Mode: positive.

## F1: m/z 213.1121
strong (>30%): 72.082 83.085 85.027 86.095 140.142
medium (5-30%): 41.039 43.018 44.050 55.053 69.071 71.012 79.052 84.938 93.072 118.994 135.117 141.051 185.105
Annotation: Low-mass fragments fit 135.117 C10H15+, 83.085 C6H11+, 72.082 C4H10N+, 71.012 C3H3O2+, 69.071 C5H9+, 55.053 C4H7+, 44.050 C2H6N+, 43.018 C2H3O+, 41.039 C3H5+.

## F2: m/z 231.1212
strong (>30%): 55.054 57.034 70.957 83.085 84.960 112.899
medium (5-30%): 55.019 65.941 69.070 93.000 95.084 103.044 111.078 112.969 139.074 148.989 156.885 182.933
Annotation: Ion formula probably C11H19O5+. This spectrum alone may not be enough to confirm it. Much of the strong signal is not assigned to this ion.

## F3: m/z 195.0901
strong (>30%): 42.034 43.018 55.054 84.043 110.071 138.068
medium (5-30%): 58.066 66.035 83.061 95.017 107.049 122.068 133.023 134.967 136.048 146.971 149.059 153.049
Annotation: Low-mass fragments fit 83.061 C4H7N2+, 66.035 C4H4N+, 58.066 C3H8N+, 55.054 C4H7+, 43.018 C2H3O+, 42.034 C2H4N+.

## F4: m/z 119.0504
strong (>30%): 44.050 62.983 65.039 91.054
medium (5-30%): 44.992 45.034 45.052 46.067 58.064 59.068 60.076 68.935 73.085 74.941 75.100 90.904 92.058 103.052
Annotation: Ion formula C8H7O+; adduct and structure open. Much of the strong signal is not assigned to this ion.

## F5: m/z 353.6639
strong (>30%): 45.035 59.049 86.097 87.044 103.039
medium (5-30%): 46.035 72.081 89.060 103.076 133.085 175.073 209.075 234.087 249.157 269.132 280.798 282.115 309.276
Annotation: Low-mass fragments fit 103.076 C5H11O2+, 103.039 C4H7O3+, 89.060 C4H9O2+, 87.044 C4H7O2+, 86.097 C5H12N+, 72.081 C4H10N+, 59.049 C3H7O+, 45.035 C2H5O+. Commonly read as 89.060 (polyethylene glycol unit), 86.097 (leucine or isoleucine immonium), though other structures fit.

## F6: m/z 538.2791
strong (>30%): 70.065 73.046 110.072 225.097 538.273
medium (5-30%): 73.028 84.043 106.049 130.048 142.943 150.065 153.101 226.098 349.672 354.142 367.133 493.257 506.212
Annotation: Neutral losses: CH3NO to 493.257. Low-mass fragments fit 106.049 C3H8NO3+, 73.028 C3H5O2+, 70.065 C4H8N+. Commonly read as 70.065 (proline immonium), though other structures fit.

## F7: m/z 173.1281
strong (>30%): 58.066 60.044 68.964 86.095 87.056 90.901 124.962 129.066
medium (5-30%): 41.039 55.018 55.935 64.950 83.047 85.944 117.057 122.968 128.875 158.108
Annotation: Likely formula C8H16N2O2 ([M+H]+, ion C8H17N2O2+). Much of the strong signal is not assigned to this ion.

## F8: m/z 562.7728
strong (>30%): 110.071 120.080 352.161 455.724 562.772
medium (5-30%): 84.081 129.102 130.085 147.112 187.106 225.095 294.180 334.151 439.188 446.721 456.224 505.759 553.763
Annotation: Low-mass fragments fit 147.112 C6H15N2O2+, 120.080 C8H10N+, 84.081 C5H10N+. Commonly read as 120.080 (phenylalanine immonium), 84.081 (lysine or pipecolate immonium), though other structures fit.

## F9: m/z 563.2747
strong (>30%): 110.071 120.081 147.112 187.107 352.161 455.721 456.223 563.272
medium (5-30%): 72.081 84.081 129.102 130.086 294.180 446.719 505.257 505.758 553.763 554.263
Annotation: Low-mass fragments fit 120.081 C8H10N+, 84.081 C5H10N+, 72.081 C4H10N+. Commonly read as 120.081 (phenylalanine immonium), 84.081 (lysine or pipecolate immonium), though other structures fit.

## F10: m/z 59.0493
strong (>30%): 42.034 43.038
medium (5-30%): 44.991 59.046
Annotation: Likely formula C3H6O ([M+H]+, ion C3H7O+).

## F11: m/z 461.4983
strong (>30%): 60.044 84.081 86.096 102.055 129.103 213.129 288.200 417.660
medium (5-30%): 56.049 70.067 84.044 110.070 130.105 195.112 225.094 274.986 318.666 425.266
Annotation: Low-mass fragments fit 129.103 C6H13N2O+, 102.055 C4H8NO2+, 86.096 C5H12N+, 84.081 C5H10N+, 84.044 C4H6NO+, 60.044 C2H6NO+, 56.049 C3H6N+. Commonly read as 86.096 (leucine or isoleucine immonium), 84.081 (lysine or pipecolate immonium), 84.044 (glutamate or glutamine fragment), though other structures fit.

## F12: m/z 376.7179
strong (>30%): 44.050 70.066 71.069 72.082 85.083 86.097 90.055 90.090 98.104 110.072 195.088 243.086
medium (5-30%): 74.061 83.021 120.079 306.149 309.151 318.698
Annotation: Low-mass fragments fit 90.090 C4H12NO+, 90.055 C3H8NO2+, 86.097 C5H12N+, 74.061 C3H8NO+, 72.082 C4H10N+, 70.066 C4H8N+, 44.050 C2H6N+. Commonly read as 86.097 (leucine or isoleucine immonium), 70.066 (proline immonium), though other structures fit.

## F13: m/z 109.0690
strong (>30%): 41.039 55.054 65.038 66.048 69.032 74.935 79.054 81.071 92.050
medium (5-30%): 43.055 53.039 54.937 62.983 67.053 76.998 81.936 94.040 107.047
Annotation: Not annotated.

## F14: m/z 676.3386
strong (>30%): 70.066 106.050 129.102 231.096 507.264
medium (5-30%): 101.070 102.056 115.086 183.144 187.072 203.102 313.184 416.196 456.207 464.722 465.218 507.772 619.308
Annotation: Low-mass fragments fit 115.086 C5H11N2O+, 106.050 C3H8NO3+, 102.056 C4H8NO2+, 101.070 C4H9N2O+, 70.066 C4H8N+. Commonly read as 70.066 (proline immonium), though other structures fit.

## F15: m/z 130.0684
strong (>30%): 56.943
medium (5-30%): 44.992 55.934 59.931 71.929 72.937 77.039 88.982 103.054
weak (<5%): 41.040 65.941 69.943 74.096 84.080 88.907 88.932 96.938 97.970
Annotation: No confident match or formula.

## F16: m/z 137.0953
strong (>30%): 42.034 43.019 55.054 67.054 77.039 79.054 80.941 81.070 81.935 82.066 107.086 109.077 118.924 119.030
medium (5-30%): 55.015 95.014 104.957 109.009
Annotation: Ion formula probably C9H13O+. Confidence 0.54.
Assigned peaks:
- 43.019 = C2H3O+ (loss of C7H10)
- 55.054 = C4H7+ (loss of C5H6O)
- 67.054 = C5H7+ (loss of C4H6O)
- 77.039 = C6H5+ (loss of C3H8O)
- 79.054 = C6H7+ (loss of C3H6O)
- 81.070 = C6H9+ (loss of C3H4O)
- 107.086 = C8H11+ (loss of CH2O)

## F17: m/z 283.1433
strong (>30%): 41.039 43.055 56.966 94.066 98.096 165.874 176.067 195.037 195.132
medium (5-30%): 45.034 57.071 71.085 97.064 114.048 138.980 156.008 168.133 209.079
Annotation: Low-mass fragments fit 98.096 C6H12N+, 94.066 C6H8N+, 71.085 C5H11+, 57.071 C4H9+, 45.034 C2H5O+, 43.055 C3H7+, 41.039 C3H5+.

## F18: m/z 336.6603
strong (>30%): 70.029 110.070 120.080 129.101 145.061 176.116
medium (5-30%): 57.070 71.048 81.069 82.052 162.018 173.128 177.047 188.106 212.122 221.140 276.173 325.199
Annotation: Low-mass fragments fit 81.069 C6H9+, 70.029 C3H4NO+, 57.070 C4H9+.

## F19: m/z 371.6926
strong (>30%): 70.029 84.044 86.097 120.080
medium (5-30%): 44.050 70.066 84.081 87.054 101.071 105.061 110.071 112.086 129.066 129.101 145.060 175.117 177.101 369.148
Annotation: Low-mass fragments fit 145.060 C5H9N2O3+, 120.080 C8H10N+, 101.071 C4H9N2O+, 87.054 C3H7N2O+, 86.097 C5H12N+, 84.081 C5H10N+, 84.044 C4H6NO+, 70.066 C4H8N+, 70.029 C3H4NO+, 44.050 C2H6N+. Commonly read as 120.080 (phenylalanine immonium), 86.097 (leucine or isoleucine immonium), 84.044 (glutamate or glutamine fragment), though other structures fit.

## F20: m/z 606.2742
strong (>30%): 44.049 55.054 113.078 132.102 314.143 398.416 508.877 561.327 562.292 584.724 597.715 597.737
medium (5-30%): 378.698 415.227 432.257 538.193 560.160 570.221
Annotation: Low-mass fragments fit 55.054 C4H7+, 44.049 C2H6N+.

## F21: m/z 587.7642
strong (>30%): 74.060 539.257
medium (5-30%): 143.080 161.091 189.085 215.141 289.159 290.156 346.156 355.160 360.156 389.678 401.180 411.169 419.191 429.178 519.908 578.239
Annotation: Low-mass fragments fit 161.091 C6H13N2O3+, 74.060 C3H8NO+.

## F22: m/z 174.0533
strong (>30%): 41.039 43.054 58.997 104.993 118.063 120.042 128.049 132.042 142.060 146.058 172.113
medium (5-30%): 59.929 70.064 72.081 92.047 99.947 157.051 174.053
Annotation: Neutral losses: CO to 146.058, C2H2O to 132.042, CH2O2 to 128.049. Low-mass fragments fit 128.049 C9H6N+, 43.054 C3H7+, 41.039 C3H5+.

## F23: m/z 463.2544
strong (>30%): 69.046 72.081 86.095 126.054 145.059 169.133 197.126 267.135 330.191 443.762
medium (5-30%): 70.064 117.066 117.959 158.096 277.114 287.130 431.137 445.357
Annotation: Low-mass fragments fit 158.096 C11H12N+, 86.095 C5H12N+, 72.081 C4H10N+, 70.064 C4H8N+, 69.046 C3H5N2+. Commonly read as 86.095 (leucine or isoleucine immonium), 70.064 (proline immonium), though other structures fit.

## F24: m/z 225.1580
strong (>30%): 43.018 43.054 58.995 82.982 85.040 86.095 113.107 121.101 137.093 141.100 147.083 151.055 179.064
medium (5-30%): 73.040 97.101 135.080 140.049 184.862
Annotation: Ion formula probably C12H21N2O2+. This spectrum alone may not be enough to confirm it. Much of the strong signal is not assigned to this ion.

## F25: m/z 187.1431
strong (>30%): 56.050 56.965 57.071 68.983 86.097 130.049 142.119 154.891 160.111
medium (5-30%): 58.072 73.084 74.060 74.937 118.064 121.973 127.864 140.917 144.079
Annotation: Low-mass fragments fit 86.097 C5H12N+, 74.060 C3H8NO+, 57.071 C4H9+, 56.050 C3H6N+. Commonly read as 86.097 (leucine or isoleucine immonium), though other structures fit.

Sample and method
Organism or sample type: Homo sapiens
MS platform: 6545 Q-TOF LC/MS
Title: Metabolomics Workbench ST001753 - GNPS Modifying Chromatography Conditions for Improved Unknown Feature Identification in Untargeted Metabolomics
Keywords: GNPS
